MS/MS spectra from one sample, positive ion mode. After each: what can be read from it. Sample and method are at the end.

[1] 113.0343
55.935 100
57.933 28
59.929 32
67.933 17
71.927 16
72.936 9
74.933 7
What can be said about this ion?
C4H5N2O2+; most likely C4H4N2O2 as [M+H]+. No structure assigned. Much of the strong signal is not assigned to this ion. RT = 29 s

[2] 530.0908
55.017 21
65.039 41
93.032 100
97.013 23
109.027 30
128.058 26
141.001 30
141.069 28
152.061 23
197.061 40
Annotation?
Small ions: 65.039 C5H5+, 55.017 C3H3O+. Formula candidates: C16H26N3O13P2+, score 0.37. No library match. RT = 97 s

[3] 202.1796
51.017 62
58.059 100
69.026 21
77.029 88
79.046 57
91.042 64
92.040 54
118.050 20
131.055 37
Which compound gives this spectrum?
Ion formula probably C11H24NO2+. Much of the strong signal is not assigned to this ion. RT = 64 s

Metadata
Organism or sample type: Antarctic bacteria
MS platform: Agilent QTOF
Project: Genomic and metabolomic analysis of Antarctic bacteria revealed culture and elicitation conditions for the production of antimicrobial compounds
